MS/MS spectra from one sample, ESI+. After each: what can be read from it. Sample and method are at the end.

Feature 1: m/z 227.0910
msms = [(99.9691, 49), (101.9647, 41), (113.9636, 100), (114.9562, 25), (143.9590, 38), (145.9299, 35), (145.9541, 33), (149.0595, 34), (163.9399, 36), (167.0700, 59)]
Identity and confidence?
C11H15O5+; most likely C11H14O5 as [M+H]+. No structure assigned. Much of the strong signal is not assigned to this ion. RT 3.1 min.

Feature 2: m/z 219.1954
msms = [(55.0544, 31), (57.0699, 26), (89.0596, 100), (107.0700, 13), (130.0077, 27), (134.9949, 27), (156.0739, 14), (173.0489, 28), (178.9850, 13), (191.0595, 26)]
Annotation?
C12H27O3+; most likely C12H26O3 as [M+H]+. No structure assigned. RT 3.1 min.

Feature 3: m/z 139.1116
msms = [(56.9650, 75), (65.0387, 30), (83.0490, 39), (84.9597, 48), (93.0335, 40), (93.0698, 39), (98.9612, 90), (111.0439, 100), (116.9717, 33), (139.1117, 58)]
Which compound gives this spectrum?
Ion formula C9H15O+; adduct and structure open. Much of the strong signal is not assigned to this ion. RT 3.1 min.

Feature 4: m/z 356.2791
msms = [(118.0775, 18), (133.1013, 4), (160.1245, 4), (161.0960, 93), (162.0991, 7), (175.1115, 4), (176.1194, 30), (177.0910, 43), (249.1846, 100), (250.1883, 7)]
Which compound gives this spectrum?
Best ion formula, uncertain: C20H38NO4+. Confidence 0.78. RT 3.1 min.
Fragment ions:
- m/z 118.0775 C9H10+•
- m/z 161.0960 C11H13O+
- m/z 175.1115 C12H15O+
- m/z 176.1194 C12H16O+•
- m/z 177.0910 C11H13O2+

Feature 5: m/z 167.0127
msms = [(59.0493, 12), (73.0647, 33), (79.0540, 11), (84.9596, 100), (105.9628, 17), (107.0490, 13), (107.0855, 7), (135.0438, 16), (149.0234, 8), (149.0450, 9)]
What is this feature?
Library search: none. Formula: undetermined. Low-mass fragments fit 59.0493 C3H7O+. RT 3.1 min.

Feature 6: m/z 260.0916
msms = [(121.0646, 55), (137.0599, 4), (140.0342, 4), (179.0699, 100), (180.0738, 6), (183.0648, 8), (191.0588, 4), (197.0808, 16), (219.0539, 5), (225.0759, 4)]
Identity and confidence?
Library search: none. Tentative formulas, best first: C14H14NO4+ (score 0.83, explains 69%). If right, neutral C14H13NO4, [M+H]+. Assuming C14H14NO4+: peaks explained: 183.0648 C9H11O4+, 179.0699 C10H11O3+, 140.0342 C6H6NO3+, 121.0646 C8H9O+. RT 3.2 min.

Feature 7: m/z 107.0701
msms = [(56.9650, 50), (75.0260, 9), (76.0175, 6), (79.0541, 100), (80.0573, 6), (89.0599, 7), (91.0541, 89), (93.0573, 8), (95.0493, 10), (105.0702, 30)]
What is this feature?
Ion formula C4H11O3+; adduct and structure open. Much of the strong signal is not assigned to this ion. RT 3.2 min.

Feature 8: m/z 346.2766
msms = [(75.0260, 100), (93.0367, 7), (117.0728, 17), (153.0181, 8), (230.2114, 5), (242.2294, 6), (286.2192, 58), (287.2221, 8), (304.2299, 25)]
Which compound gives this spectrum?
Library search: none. Tentative formulas, best first: C19H40NO2S+ (score 0.34, explains 78%). Precursor loses C3H6 to 304.2299. RT 3.2 min.

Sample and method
Organisms in the study include: Aspergillaceae sp., Meruliaceae sp.
Mass spectrometer: Q Exactive Plus
Preparation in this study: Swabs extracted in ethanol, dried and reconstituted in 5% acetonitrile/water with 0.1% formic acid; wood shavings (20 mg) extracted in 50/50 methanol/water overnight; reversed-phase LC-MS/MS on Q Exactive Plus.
Extract: 50/50 methanol/water
Material: unwetted wood shavings
Title: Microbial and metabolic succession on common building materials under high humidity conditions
